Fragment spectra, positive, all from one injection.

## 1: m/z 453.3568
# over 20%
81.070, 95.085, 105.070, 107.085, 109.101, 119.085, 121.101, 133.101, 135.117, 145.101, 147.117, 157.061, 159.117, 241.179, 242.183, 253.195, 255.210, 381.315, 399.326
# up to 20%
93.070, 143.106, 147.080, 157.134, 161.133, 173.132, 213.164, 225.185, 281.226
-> Tentatively 5beta-cholestane-3alpha,7alpha,12alpha,24,26-pentol, CC(CO)C(O)CCC(C)C1CCC2C3C(O)CC4CC(O)CCC4(C)C3CC(O)C12C or a related isomer (C27H48O5, [M+H]+). Confidence 0.69. tR 302 s.
Annotated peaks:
81.070 C6H9+
93.070 C7H9+
95.085 C7H11+
105.070 C8H9+
107.085 C8H11+
109.101 C8H13+
119.085 C9H11+
121.101 C9H13+
135.117 C10H15+
143.106 C8H15O2+
145.101 C11H13+
147.080 C10H11O+
147.117 C11H15+
159.117 C12H15+
161.133 C12H17+
173.132 C13H17+
213.164 C16H21+
225.185 C14H25O2+
241.179 C14H25O3+
381.315 C27H41O+ (loss of H8O4)
399.326 C27H43O2+ (loss of 3 H2O)

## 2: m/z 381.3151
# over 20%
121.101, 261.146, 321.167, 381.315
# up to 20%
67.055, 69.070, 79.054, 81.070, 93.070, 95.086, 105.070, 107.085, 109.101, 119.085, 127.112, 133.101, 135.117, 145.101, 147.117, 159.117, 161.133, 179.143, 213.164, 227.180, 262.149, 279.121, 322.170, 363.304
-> Ion formula C27H41O+; adduct and structure open. This scan alone may not settle the call. tR 299 s.

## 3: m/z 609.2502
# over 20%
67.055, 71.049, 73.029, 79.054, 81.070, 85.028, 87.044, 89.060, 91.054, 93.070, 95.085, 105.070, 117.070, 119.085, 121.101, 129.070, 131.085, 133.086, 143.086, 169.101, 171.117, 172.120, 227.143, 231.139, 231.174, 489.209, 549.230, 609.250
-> Likely formula C28H42O13 ([M+Na]+, ion C28H42NaO13+). Confidence 0.77. tR 299 s.
Annotated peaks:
67.055 C5H7+
71.049 C4H7O+
73.029 C3H5O2+
79.054 C6H7+
81.070 C6H9+
85.028 C4H5O2+
87.044 C4H7O2+
89.060 C4H9O2+
91.054 C7H7+
93.070 C7H9+
95.085 C7H11+
105.070 C8H9+
117.070 C9H9+
119.085 C9H11+
121.101 C9H13+
129.070 C10H9+
131.085 C10H11+
143.086 C11H11+
169.101 C13H13+
171.117 C13H15+
227.143 C16H19O+
231.139 C15H19O2+
231.174 C16H23O+
489.209 C24H34NaO9+
549.230 C26H38NaO11+ (loss of C2H4O2)
609.250 precursor

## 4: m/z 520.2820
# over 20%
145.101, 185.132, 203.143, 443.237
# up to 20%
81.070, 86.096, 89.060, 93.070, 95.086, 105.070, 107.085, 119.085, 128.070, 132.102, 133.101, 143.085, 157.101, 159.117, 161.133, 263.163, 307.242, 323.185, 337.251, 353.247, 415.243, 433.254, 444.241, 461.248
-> Fragments with one fitting formula: 161.133 C12H17+, 159.117 C12H15+, 157.101 C12H13+, 145.101 C11H13+, 143.085 C11H11+, 132.102 C6H14NO2+, 128.070 C6H10NO2+, 119.085 C9H11+, 107.085 C8H11+, 105.070 C8H9+, 95.086 C7H11+, 93.070 C7H9+, 89.060 C4H9O2+, 86.096 C5H12N+, 81.070 C6H9+. No confident formula. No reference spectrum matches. tR 294 s.

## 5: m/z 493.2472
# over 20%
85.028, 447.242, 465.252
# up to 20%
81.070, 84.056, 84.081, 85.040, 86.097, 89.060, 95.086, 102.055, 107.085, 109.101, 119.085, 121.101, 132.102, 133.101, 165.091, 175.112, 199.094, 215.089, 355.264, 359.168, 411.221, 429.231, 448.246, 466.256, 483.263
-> Best ion formula, uncertain: C24H37N4O5S+. Confidence 0.55. tR 294 s.
Annotated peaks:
81.070 C6H9+
84.056 C3H6N3+
84.081 C5H10N+
85.028 C4H5O2+
85.040 C3H5N2O+
86.097 C5H12N+
95.086 C7H11+
102.055 C4H8NO2+
107.085 C8H11+
109.101 C8H13+
119.085 C9H11+
121.101 C9H13+
132.102 C6H14NO2+
165.091 C10H13O2+
175.112 C12H15O+
215.089 C14H15S+
359.168 C21H27O3S+
429.231 C23H33N4O2S+ (loss of CH2O2 + H2O)
447.242 C23H35N4O3S+ (loss of CH2O2)
465.252 C23H37N4O4S+ (loss of CO)

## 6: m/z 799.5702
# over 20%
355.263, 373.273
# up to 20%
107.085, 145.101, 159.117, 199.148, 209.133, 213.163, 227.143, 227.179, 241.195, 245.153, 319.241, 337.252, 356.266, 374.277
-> Best ion formula, uncertain: C48H79O9+. Another ion of the same compound would help confirm this. Confidence 0.79. tR 296 s.
Annotated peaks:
159.117 C12H15+
199.148 C15H19+
213.163 C16H21+
245.153 C16H21O2+
319.241 C24H31+
337.252 C24H33O+
355.263 C24H35O2+
373.273 C24H37O3+

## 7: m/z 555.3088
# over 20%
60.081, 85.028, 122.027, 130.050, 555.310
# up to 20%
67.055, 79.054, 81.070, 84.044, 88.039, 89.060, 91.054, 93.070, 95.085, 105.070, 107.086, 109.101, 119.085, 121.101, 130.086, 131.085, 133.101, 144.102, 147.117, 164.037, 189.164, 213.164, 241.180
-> Formula candidates: C28H47N2O7S+ (100% of fragment height). If C28H47N2O7S+: peaks explained: 241.180 C14H25O3+, 213.164 C16H21+, 189.164 C14H21+, 164.037 C5H10NO3S+, 147.117 C11H15+, 144.102 C7H14NO2+, 131.085 C10H11+, 130.086 C6H12NO2+, 130.050 C5H8NO3+, 122.027 C3H8NO2S+, 121.101 C9H13+, 119.085 C9H11+, 109.101 C8H13+, 107.086 C8H11+, 105.070 C8H9+, 95.085 C7H11+, 93.070 C7H9+, 91.054 C7H7+, 88.039 C3H6NO2+, 85.028 C4H5O2+, 84.044 C4H6NO+, 81.070 C6H9+, 79.054 C6H7+, 67.055 C5H7+, 60.081 C3H10N+. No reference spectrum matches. tR 304 s.

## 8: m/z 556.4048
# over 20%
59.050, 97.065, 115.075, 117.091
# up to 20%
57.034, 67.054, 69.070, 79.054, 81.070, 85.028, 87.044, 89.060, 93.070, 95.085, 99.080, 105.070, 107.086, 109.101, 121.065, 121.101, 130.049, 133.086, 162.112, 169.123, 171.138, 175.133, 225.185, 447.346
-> Likely formula C27H54O10 ([M+NH4]+, ion C27H58NO10+). Confidence 0.88. tR 301 s.
Chance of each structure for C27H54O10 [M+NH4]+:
CC(O)COC(C)COC(C)COC(C)COC(C)COC(C)COC(C)COC(C)COCC1CO1 (in silico), p=0.11
CC(CO)OCC(C)OCC(C)OCC(C)OCC(C)OCC(C)OCC(C)OCC(C)OCC1CO1 (in silico), p=0.03
other, p=0.86
Annotated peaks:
57.034 C3H5O+
59.050 C3H7O+
67.054 C5H7+
69.070 C5H9+
79.054 C6H7+
81.070 C6H9+
85.028 C4H5O2+
87.044 C4H7O2+
89.060 C4H9O2+
93.070 C7H9+
95.085 C7H11+
97.065 C6H9O+
105.070 C8H9+
107.086 C8H11+
109.101 C8H13+
115.075 C6H11O2+
117.091 C6H13O2+
121.065 C8H9O+
121.101 C9H13+
162.112 C7H16NO3+
169.123 C10H17O2+
171.138 C10H19O2+
175.133 C9H19O3+
225.185 C14H25O2+

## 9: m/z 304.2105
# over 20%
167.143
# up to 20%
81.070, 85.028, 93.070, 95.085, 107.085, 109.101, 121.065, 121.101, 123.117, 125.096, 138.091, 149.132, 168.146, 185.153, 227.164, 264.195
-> Likely formula C15H26O5 ([M+NH4]+, ion C15H30NO5+). Confidence 0.81. tR 299 s.
Annotated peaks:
81.070 C6H9+
85.028 C4H5O2+
95.085 C7H11+
107.085 C8H11+
109.101 C8H13+
121.065 C8H9O+
123.117 C9H15+
125.096 C8H13O+
149.132 C11H17+
167.143 C11H19O+
185.153 C11H21O2+
227.164 C13H23O3+ (loss of C2H7NO2)

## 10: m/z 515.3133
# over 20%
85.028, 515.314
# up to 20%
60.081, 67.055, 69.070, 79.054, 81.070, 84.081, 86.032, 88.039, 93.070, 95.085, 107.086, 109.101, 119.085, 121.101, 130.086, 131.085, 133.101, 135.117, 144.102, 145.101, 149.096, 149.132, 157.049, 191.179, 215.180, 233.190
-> Best ion formula, uncertain: C29H43N2O6+. This scan alone may not settle the call. Confidence 0.80. tR 297 s.
Annotated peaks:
60.081 C3H10N+
67.055 C5H7+
69.070 C5H9+
79.054 C6H7+
81.070 C6H9+
84.081 C5H10N+
85.028 C4H5O2+
88.039 C3H6NO2+
93.070 C7H9+
95.085 C7H11+
107.086 C8H11+
109.101 C8H13+
121.101 C9H13+
130.086 C6H12NO2+
135.117 C10H15+
144.102 C7H14NO2+
157.049 C7H9O4+
191.179 C14H23+
215.180 C16H23+
515.314 precursor

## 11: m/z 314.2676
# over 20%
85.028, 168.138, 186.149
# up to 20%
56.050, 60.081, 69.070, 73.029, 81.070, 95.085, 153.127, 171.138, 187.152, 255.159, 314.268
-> Best ion formula, uncertain: C18H36NO3+. Confidence 0.66. tR 302 s.
Annotated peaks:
60.081 C3H10N+
69.070 C5H9+
81.070 C6H9+
85.028 C4H5O2+
153.127 C10H17O+
168.138 C10H18NO+
171.138 C10H19O2+
186.149 C10H20NO2+
314.268 precursor

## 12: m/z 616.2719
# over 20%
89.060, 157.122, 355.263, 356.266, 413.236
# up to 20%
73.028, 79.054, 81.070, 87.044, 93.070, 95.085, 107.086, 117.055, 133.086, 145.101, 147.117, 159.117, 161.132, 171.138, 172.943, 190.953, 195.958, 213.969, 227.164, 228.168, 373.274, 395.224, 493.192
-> Fragments with one fitting formula: 161.132 C12H17+, 159.117 C12H15+, 157.122 C9H17O2+, 147.117 C11H15+, 145.101 C11H13+, 117.055 C5H9O3+, 107.086 C8H11+, 95.085 C7H11+, 93.070 C7H9+, 89.060 C4H9O2+, 87.044 C4H7O2+, 81.070 C6H9+, 79.054 C6H7+, 73.028 C3H5O2+. Often a marker: 89.060 (polyethylene glycol unit); isomers are possible. No confident formula. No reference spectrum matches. tR 294 s.

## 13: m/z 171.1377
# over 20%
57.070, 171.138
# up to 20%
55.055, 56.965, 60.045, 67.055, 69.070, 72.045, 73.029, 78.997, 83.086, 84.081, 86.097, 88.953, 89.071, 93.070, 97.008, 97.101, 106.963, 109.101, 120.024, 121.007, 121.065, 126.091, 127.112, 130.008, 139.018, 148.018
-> Tentatively 2-hydroxyethyl octanoate, CCCCCCCC(=O)OCCO or a related isomer (C10H20O3, [M+H-H2O]+). tR 298 s.

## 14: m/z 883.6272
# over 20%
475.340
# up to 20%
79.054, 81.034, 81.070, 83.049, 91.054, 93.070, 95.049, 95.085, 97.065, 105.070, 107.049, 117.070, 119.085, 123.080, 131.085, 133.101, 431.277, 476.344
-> Fragments with one fitting formula: 131.085 C10H11+, 105.070 C8H9+, 95.049 C6H7O+, 93.070 C7H9+, 91.054 C7H7+, 83.049 C5H7O+, 81.070 C6H9+, 81.034 C5H5O+, 79.054 C6H7+. No confident formula. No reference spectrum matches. tR 297 s.

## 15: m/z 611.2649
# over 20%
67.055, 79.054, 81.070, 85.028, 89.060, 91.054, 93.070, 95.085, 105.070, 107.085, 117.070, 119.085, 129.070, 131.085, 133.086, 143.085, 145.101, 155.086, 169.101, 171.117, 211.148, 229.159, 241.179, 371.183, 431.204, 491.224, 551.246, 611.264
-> Best ion formula, uncertain: C28H44NaO13+. Confidence 0.59. tR 303 s.
Annotated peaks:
67.055 C5H7+
79.054 C6H7+
81.070 C6H9+
85.028 C4H5O2+
89.060 C4H9O2+
91.054 C7H7+
93.070 C7H9+
95.085 C7H11+
105.070 C8H9+
107.085 C8H11+
117.070 C9H9+
119.085 C9H11+
129.070 C10H9+
131.085 C10H11+
143.085 C11H11+
145.101 C11H13+
155.086 C12H11+
169.101 C13H13+
171.117 C13H15+
211.148 C16H19+
229.159 C16H21O+
241.179 C14H25O3+
371.183 C20H28NaO5+
431.204 C22H32NaO7+
491.224 C24H36NaO9+
551.246 C26H40NaO11+ (loss of C2H4O2)
611.264 precursor

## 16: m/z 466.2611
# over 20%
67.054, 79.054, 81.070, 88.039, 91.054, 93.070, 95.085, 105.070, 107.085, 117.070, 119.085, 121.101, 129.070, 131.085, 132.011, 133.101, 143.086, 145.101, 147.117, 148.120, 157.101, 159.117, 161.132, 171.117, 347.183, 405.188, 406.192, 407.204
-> Formula candidates: C25H40NO5S+ (86% of fragment height). If C25H40NO5S+: fragments: 347.183 C24H27S+, 171.117 C13H15+, 161.132 C12H17+, 159.117 C12H15+, 157.101 C12H13+, 147.117 C11H15+, 145.101 C11H13+, 143.086 C11H11+, 132.011 C4H6NO2S+, 131.085 C10H11+, 129.070 C10H9+, 121.101 C9H13+, 119.085 C9H11+, 117.070 C9H9+, 107.085 C8H11+, 105.070 C8H9+, 95.085 C7H11+, 93.070 C7H9+, 91.054 C7H7+, 88.039 C3H6NO2+, 81.070 C6H9+, 79.054 C6H7+, 67.054 C5H7+. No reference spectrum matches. tR 304 s.

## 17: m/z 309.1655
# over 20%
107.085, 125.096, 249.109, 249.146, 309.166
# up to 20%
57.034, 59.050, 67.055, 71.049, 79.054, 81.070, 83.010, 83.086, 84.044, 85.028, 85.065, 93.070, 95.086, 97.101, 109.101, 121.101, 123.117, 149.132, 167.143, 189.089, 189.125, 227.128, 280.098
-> Best ion formula, uncertain: C15H26NaO5+. This spectrum alone may not be enough to confirm it. Confidence 0.63. tR 293 s.
Annotated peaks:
57.034 C3H5O+
59.050 C3H7O+
67.055 C5H7+
71.049 C4H7O+
79.054 C6H7+
81.070 C6H9+
83.010 C2H4NaO2+
83.086 C6H11+
85.028 C4H5O2+
85.065 C5H9O+
93.070 C7H9+
95.086 C7H11+
97.101 C7H13+
107.085 C8H11+
109.101 C8H13+
121.101 C9H13+
123.117 C9H15+
125.096 C8H13O+
149.132 C11H17+
167.143 C11H19O+
189.089 C10H14NaO2+
189.125 C11H18NaO+
227.128 C12H19O4+ (loss of C3H7NaO)
249.109 C12H18NaO4+ (loss of C3H8O)
249.146 C13H22NaO3+ (loss of C2H4O2)
309.166 precursor

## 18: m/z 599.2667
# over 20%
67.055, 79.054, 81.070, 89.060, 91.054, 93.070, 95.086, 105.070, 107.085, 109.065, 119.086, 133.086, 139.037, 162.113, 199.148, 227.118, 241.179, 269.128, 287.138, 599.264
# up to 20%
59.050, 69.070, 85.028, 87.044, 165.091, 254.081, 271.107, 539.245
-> Likely formula C27H44O13 ([M+Na]+, ion C27H44NaO13+). Another ion of the same compound would help confirm this. Confidence 0.86. tR 305 s.
Annotated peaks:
59.050 C3H7O+
67.055 C5H7+
69.070 C5H9+
79.054 C6H7+
81.070 C6H9+
85.028 C4H5O2+
87.044 C4H7O2+
89.060 C4H9O2+
91.054 C7H7+
93.070 C7H9+
95.086 C7H11+
105.070 C8H9+
107.085 C8H11+
109.065 C7H9O+
119.086 C9H11+
139.037 C5H8NaO3+
165.091 C10H13O2+
199.148 C15H19+
241.179 C14H25O3+
539.245 C25H40NaO11+ (loss of C2H4O2)
599.264 precursor

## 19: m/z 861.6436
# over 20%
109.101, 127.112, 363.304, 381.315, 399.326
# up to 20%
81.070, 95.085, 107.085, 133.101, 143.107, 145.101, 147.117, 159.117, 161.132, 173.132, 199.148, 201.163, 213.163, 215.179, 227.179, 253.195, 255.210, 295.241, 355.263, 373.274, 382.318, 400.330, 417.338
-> Fragments with one fitting formula: 173.132 C13H17+, 161.132 C12H17+, 159.117 C12H15+, 147.117 C11H15+, 145.101 C11H13+, 143.107 C8H15O2+, 127.112 C8H15O+, 109.101 C8H13+, 107.085 C8H11+, 95.085 C7H11+, 81.070 C6H9+. No confident formula. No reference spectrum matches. tR 296 s.

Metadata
Source: Homo sapiens
Instrument: Q Exactive
Study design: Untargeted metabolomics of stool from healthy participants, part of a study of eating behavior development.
Method: C18 RP-UHPLC, Q Exactive, positive mode
Material: stool
Extract: ethanol-water (9:1)
Clinical group: healthy
Data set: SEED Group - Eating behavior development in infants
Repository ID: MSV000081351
